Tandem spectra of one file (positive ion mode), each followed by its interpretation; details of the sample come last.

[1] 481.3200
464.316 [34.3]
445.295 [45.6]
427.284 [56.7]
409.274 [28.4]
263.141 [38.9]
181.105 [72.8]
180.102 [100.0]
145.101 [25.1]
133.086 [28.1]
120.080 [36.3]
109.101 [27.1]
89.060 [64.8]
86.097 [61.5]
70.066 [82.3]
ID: Low-mass fragments fit 145.101 C11H13+, 120.080 C8H10N+, 109.101 C8H13+, 89.060 C4H9O2+, 86.097 C5H12N+, 70.066 C4H8N+. Commonly read as 120.080 (phenylalanine immonium), 89.060 (polyethylene glycol unit), 86.097 (leucine or isoleucine immonium), though other structures fit. Eluted at 2.9 min.

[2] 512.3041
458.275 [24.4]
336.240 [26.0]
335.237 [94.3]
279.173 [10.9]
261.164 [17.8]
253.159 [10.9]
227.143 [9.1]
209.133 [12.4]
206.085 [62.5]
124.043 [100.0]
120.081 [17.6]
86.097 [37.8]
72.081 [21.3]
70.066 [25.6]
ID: Best ion formula, uncertain: C27H46NO6S+. Likely class: Steroids and steroid derivatives. (p = 0.71). Eluted at 2.9 min.
Peak formulas, by exact mass: m/z 458.275 C27H40NO3S+ (3 H2O lost); m/z 335.237 C24H31O+ (C3H15NO5S lost); m/z 279.173 C20H23O+; m/z 261.164 C20H21+; m/z 253.159 C18H21O+; m/z 227.143 C16H19O+; m/z 209.133 C16H17+; m/z 206.085 C8H16NO3S+; m/z 124.043 C3H10NO2S+; m/z 120.081 C8H10N+; m/z 86.097 C5H12N+; m/z 72.081 C4H10N+; m/z 70.066 C4H8N+
Possible structures for C27H45NO6S [M+H]+ (probability): CC(CCC(=O)NCCS(C)(=O)=O)C1CCC2C3C(=O)CC4CC(O)CCC4(C)C3CC(O)C12C (in silico) (0.21); something else (0.79)

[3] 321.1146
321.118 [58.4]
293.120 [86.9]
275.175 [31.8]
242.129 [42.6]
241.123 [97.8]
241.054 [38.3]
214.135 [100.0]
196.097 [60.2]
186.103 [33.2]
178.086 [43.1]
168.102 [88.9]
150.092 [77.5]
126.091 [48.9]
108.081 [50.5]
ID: Losses from the precursor: CO to 293.120. Low-mass fragments fit 108.081 C7H10N+. Eluted at 2.8 min.

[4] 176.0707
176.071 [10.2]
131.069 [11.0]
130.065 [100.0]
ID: Tentatively Indole-3-acetic acid, O=C(O)Cc1c[nH]c2ccccc12 (C10H9NO2, [M+H]+). Likely class: Indoles and derivatives. (p = 0.70). Eluted at 2.7 min.
Peak formulas, by exact mass: m/z 176.071 C10H10NO2+ precursor; m/z 130.065 C9H8N+ (CH2O2 lost)
Possible structures for C10H9NO2 [M+H]+ (probability): Indole-3-acetic acid, O=C(O)Cc1c[nH]c2ccccc12 (0.70); something else (0.30)

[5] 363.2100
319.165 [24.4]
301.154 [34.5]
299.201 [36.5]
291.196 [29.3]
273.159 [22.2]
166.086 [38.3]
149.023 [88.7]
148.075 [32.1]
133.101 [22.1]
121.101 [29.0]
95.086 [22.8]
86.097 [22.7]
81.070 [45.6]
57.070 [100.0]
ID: Low-mass fragments fit 133.101 C10H13+, 121.101 C9H13+, 95.086 C7H11+, 86.097 C5H12N+, 81.070 C6H9+, 57.070 C4H9+. Commonly read as 86.097 (leucine or isoleucine immonium), though other structures fit. Eluted at 3.0 min.

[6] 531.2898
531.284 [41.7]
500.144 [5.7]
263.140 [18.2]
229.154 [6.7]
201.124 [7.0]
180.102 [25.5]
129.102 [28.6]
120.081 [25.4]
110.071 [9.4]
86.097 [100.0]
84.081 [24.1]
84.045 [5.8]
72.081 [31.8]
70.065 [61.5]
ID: Low-mass fragments fit 120.081 C8H10N+, 86.097 C5H12N+, 84.081 C5H10N+, 84.045 C4H6NO+, 72.081 C4H10N+, 70.065 C4H8N+. Commonly read as 120.081 (phenylalanine immonium), 86.097 (leucine or isoleucine immonium), 84.081 (lysine or pipecolate immonium), though other structures fit. Ranked ion formulas (unconfirmed): C29H43N2O5S+, score 0.14; C25H43N2O10+, score 0.11. Eluted at 3.0 min.

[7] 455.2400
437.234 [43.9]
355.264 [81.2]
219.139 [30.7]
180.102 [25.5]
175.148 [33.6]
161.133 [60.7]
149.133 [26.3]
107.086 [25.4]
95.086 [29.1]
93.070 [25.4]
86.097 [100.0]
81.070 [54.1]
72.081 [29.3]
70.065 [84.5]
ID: Low-mass fragments fit 161.133 C12H17+, 149.133 C11H17+, 107.086 C8H11+, 95.086 C7H11+, 93.070 C7H9+, 86.097 C5H12N+, 81.070 C6H9+, 72.081 C4H10N+, 70.065 C4H8N+. Commonly read as 86.097 (leucine or isoleucine immonium), 70.065 (proline immonium), though other structures fit. Eluted at 2.9 min.

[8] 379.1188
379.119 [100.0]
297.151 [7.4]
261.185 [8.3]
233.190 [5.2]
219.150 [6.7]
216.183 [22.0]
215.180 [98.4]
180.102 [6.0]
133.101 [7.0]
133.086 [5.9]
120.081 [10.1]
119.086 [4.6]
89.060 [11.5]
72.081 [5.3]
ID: Low-mass fragments fit 133.101 C10H13+, 120.081 C8H10N+, 89.060 C4H9O2+, 72.081 C4H10N+. Eluted at 2.7 min.

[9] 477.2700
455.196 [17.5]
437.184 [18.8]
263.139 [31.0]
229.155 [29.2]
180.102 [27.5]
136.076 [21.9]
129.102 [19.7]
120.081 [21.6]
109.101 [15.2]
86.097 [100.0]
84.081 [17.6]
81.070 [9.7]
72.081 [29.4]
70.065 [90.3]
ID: Best ion formula, uncertain: C22H38N4NaO6+. Another ion of the same compound would help confirm this. (p = 0.72). Eluted at 2.7 min.
Peak formulas, by exact mass: m/z 263.139 C14H19N2O3+; m/z 180.102 C10H14NO2+; m/z 136.076 C8H10NO+; m/z 129.102 C6H13N2O+; m/z 120.081 C8H10N+; m/z 109.101 C8H13+; m/z 86.097 C5H12N+; m/z 84.081 C5H10N+; m/z 81.070 C6H9+; m/z 72.081 C4H10N+; m/z 70.065 C4H8N+

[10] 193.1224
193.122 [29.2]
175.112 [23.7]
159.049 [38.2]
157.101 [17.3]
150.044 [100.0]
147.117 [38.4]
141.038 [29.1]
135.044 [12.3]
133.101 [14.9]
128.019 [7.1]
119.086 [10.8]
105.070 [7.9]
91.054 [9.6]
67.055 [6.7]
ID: The ion is C12H17O2+. May be an in-source fragment. Some main peaks are unassigned, so the spectrum may be mixed. Eluted at 2.8 min.

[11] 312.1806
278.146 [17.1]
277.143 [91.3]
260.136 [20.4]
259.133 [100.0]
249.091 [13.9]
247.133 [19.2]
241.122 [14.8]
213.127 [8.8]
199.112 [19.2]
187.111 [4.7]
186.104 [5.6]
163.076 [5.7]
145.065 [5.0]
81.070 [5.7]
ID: Best ion formula, uncertain: C16H26NO5+. (p = 0.54). Eluted at 2.8 min.
Peak formulas, by exact mass: m/z 277.143 C16H21O4+ (H2O + NH3 lost); m/z 259.133 C16H19O3+ (2 H2O + NH3 lost); m/z 247.133 C15H19O3+ (CH7NO2 lost); m/z 241.122 C16H17O2+ (H9NO3 lost); m/z 213.127 C15H17O+ (CH9NO4 lost); m/z 199.112 C14H15O+ (C2H11NO4 lost); m/z 187.111 C13H15O+ (C3H11NO4 lost); m/z 163.076 C10H11O2+ (C6H15NO3 lost); m/z 145.065 C10H9O+ (C6H17NO4 lost); m/z 81.070 C6H9+

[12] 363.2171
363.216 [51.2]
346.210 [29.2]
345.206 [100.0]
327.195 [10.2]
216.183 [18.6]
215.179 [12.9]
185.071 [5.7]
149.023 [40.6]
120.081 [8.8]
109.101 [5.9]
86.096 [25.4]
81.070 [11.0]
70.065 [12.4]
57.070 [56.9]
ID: Losses from the precursor: H2O to 345.206, 2 H2O to 327.195. Low-mass fragments fit 120.081 C8H10N+, 109.101 C8H13+, 86.096 C5H12N+, 81.070 C6H9+, 70.065 C4H8N+, 57.070 C4H9+. Commonly read as 86.096 (leucine or isoleucine immonium), though other structures fit. Eluted at 2.8 min.

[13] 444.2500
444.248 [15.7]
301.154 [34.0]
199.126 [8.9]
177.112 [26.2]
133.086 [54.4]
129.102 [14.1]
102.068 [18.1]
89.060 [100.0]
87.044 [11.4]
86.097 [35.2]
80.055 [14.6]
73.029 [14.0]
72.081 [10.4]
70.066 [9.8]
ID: Best ion formula, uncertain: C24H34N3O5+. A better scan would help confirm this. (p = 0.90). Eluted at 2.9 min.
Peak formulas, by exact mass: m/z 444.248 C24H34N3O5+ precursor; m/z 301.154 C17H21N2O3+ (C7H13NO2 lost); m/z 129.102 C6H13N2O+; m/z 87.044 C4H7O2+; m/z 86.097 C5H12N+; m/z 73.029 C3H5O2+; m/z 72.081 C4H10N+; m/z 70.066 C4H8N+

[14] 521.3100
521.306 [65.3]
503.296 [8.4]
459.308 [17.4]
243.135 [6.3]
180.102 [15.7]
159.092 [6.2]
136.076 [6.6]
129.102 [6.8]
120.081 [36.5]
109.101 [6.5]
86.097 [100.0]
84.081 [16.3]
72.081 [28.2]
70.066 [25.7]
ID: Low-mass fragments fit 159.092 C10H11N2+, 120.081 C8H10N+, 109.101 C8H13+, 86.097 C5H12N+, 84.081 C5H10N+, 72.081 C4H10N+, 70.066 C4H8N+. Commonly read as 120.081 (phenylalanine immonium), 86.097 (leucine or isoleucine immonium), 84.081 (lysine or pipecolate immonium), though other structures fit. Ranked ion formulas (unconfirmed): C24H45N2O10+, score 0.12. Eluted at 2.9 min.

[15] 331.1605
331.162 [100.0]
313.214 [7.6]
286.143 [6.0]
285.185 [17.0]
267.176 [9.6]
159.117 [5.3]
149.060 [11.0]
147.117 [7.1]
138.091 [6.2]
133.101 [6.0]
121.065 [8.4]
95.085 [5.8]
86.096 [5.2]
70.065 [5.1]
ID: Low-mass fragments fit 159.117 C12H15+, 147.117 C11H15+, 133.101 C10H13+, 95.085 C7H11+, 86.096 C5H12N+, 70.065 C4H8N+. Commonly read as 86.096 (leucine or isoleucine immonium), 70.065 (proline immonium), though other structures fit. Eluted at 2.8 min.

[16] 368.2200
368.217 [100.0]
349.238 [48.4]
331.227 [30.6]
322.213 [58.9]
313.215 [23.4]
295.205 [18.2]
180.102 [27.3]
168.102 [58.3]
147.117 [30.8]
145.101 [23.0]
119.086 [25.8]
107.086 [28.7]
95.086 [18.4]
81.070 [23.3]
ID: Low-mass fragments fit 147.117 C11H15+, 145.101 C11H13+, 119.086 C9H11+, 107.086 C8H11+, 95.086 C7H11+, 81.070 C6H9+. Eluted at 2.9 min.

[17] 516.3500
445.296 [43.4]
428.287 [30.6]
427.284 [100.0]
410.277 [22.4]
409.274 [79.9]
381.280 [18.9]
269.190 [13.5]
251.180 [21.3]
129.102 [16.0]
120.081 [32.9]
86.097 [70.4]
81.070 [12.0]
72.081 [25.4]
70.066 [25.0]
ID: Best ion formula, uncertain: C27H50NO8+. A better scan would help confirm this. (p = 0.77). Eluted at 3.0 min.
Peak formulas, by exact mass: m/z 445.296 C27H41O5+ (H9NO3 lost); m/z 427.284 C27H39O4+ (H11NO4 lost); m/z 381.280 C26H37O2+ (CH13NO6 lost); m/z 269.190 C19H25O+; m/z 251.180 C19H23+; m/z 81.070 C6H9+

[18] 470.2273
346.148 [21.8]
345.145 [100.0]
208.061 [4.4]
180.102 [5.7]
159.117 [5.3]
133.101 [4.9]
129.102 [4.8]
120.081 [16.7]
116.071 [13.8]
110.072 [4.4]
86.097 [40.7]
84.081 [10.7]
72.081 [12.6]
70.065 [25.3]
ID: Low-mass fragments fit 159.117 C12H15+, 120.081 C8H10N+, 116.071 C5H10NO2+, 86.097 C5H12N+, 84.081 C5H10N+, 72.081 C4H10N+, 70.065 C4H8N+. Commonly read as 120.081 (phenylalanine immonium), 86.097 (leucine or isoleucine immonium), 70.065 (proline immonium), though other structures fit. Eluted at 2.8 min.

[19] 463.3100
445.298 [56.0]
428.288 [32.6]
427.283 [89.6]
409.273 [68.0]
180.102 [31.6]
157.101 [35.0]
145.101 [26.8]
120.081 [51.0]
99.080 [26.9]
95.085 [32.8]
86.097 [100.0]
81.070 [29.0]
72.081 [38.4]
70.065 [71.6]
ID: Losses from the precursor: H2O to 445.298. Low-mass fragments fit 157.101 C12H13+, 145.101 C11H13+, 120.081 C8H10N+, 95.085 C7H11+, 86.097 C5H12N+, 81.070 C6H9+, 72.081 C4H10N+, 70.065 C4H8N+. Commonly read as 120.081 (phenylalanine immonium), 86.097 (leucine or isoleucine immonium), 70.065 (proline immonium), though other structures fit. Ranked ion formulas (unconfirmed): C28H39N4O2+, score 0.09. Eluted at 2.9 min.

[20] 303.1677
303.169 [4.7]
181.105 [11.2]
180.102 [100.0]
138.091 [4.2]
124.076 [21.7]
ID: Likely formula C17H22N2O3 ([M+H]+, ion C17H23N2O3+). (p = 0.73). Eluted at 3.0 min.
Peak formulas, by exact mass: m/z 303.169 C17H23N2O3+ precursor; m/z 180.102 C10H14NO2+ (C7H9NO lost); m/z 138.091 C8H12NO+ (C9H11NO2 lost); m/z 124.076 C7H10NO+ (C10H13NO2 lost)

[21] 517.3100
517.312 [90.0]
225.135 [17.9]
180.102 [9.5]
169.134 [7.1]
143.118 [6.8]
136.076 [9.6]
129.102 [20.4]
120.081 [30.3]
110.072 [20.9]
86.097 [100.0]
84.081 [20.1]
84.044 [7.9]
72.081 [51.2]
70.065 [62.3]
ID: Low-mass fragments fit 120.081 C8H10N+, 86.097 C5H12N+, 84.081 C5H10N+, 84.044 C4H6NO+, 72.081 C4H10N+, 70.065 C4H8N+. Commonly read as 120.081 (phenylalanine immonium), 86.097 (leucine or isoleucine immonium), 84.081 (lysine or pipecolate immonium), though other structures fit. Eluted at 2.7 min.

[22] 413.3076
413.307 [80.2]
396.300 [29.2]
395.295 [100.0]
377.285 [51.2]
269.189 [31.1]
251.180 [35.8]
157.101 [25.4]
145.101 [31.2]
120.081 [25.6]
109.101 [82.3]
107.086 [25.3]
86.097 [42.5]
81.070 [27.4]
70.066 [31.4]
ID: Low-mass fragments fit 157.101 C12H13+, 145.101 C11H13+, 120.081 C8H10N+, 109.101 C8H13+, 107.086 C8H11+, 86.097 C5H12N+, 81.070 C6H9+, 70.066 C4H8N+. Commonly read as 120.081 (phenylalanine immonium), 86.097 (leucine or isoleucine immonium), 70.066 (proline immonium), though other structures fit. Eluted at 2.9 min.

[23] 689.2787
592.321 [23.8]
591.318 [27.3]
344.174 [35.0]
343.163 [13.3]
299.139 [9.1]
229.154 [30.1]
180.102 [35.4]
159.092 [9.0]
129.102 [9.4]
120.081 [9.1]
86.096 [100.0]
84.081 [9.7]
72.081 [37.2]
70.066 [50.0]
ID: Low-mass fragments fit 159.092 C10H11N2+, 120.081 C8H10N+, 86.096 C5H12N+, 84.081 C5H10N+, 72.081 C4H10N+, 70.066 C4H8N+. Commonly read as 86.096 (leucine or isoleucine immonium), 70.066 (proline immonium), though other structures fit. Eluted at 2.8 min.

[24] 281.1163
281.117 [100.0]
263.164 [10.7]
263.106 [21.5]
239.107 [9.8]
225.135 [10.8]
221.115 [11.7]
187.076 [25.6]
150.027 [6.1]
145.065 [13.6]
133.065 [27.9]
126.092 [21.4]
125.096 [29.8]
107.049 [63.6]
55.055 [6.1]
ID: Likely formula C18H16O3 ([M+H]+, ion C18H17O3+). A better scan would help confirm this. (p = 0.73). Eluted at 2.8 min.
Peak formulas, by exact mass: m/z 281.117 C18H17O3+ precursor; m/z 263.106 C18H15O2+ (H2O lost); m/z 239.107 C16H15O2+ (C2H2O lost); m/z 187.076 C12H11O2+ (C6H6O lost); m/z 145.065 C10H9O+ (C8H8O2 lost); m/z 133.065 C9H9O+ (C9H8O2 lost); m/z 107.049 C7H7O+ (C11H10O2 lost); m/z 55.055 C4H7+
Possible structures (probability): CC1c2cc(C=CC=O)ccc2OC1c1ccc(O)cc1 as [M+H]+ (0.06); Enterolactone, O=C1OCC(Cc2cccc(O)c2)C1Cc1cccc(O)c1 as [M+H-H2O]+ (0.04); something else (0.90)

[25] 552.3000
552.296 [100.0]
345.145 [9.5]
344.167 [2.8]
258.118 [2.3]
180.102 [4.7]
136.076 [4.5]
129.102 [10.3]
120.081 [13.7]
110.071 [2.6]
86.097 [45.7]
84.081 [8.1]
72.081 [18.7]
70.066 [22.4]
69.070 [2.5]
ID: Low-mass fragments fit 120.081 C8H10N+, 110.071 C5H8N3+, 86.097 C5H12N+, 84.081 C5H10N+, 72.081 C4H10N+, 70.066 C4H8N+, 69.070 C5H9+. Commonly read as 120.081 (phenylalanine immonium), 86.097 (leucine or isoleucine immonium), 84.081 (lysine or pipecolate immonium), though other structures fit. Eluted at 2.9 min.

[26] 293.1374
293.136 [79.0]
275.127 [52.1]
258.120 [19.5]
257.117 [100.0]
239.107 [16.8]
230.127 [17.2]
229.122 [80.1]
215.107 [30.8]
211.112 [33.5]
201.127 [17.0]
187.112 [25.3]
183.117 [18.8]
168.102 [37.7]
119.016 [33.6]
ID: Losses from the precursor: H2O to 275.127, 2 H2O to 257.117, CH2O2 + H2O to 229.122. Eluted at 2.7 min.

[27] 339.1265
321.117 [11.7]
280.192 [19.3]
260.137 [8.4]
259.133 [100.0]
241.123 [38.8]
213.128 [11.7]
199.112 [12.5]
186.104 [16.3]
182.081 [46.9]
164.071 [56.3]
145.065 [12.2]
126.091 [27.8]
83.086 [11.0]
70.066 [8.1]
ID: Losses from the precursor: H2O to 321.117. Low-mass fragments fit 83.086 C6H11+, 70.066 C4H8N+. Eluted at 3.0 min.

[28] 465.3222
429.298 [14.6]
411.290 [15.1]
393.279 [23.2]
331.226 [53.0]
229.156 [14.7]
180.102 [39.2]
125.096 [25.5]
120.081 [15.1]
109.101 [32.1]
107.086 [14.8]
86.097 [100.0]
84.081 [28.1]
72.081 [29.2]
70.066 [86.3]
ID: Losses from the precursor: 3 H2O to 411.290. Low-mass fragments fit 120.081 C8H10N+, 109.101 C8H13+, 107.086 C8H11+, 86.097 C5H12N+, 84.081 C5H10N+, 72.081 C4H10N+, 70.066 C4H8N+. Commonly read as 120.081 (phenylalanine immonium), 86.097 (leucine or isoleucine immonium), 84.081 (lysine or pipecolate immonium), though other structures fit. Eluted at 2.8 min.

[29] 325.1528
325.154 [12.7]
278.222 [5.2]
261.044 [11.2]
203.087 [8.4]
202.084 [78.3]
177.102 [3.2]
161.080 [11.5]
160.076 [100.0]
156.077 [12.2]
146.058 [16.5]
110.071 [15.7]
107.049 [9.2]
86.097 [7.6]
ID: Best ion formula, uncertain: C17H22N2NaO3+. Another ion of the same compound would help confirm this. (p = 0.55). Eluted at 2.7 min.
Peak formulas, by exact mass: m/z 325.154 C17H22N2NaO3+ precursor; m/z 202.084 C10H13NNaO2+ (C7H9NO lost); m/z 160.076 C10H10NO+ (C7H12NNaO2 lost); m/z 146.058 C7H9NNaO+ (C10H13NO2 lost); m/z 107.049 C7H7O+; m/z 86.097 C5H12N+

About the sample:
Species: Rattus norvegicus
MS platform: Q Exactive
Preparation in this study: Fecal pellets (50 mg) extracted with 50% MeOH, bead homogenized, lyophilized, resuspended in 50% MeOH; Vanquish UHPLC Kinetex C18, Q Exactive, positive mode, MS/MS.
Material: feces
Study: ONR RatStudy
Keywords: Sleep Deprivation
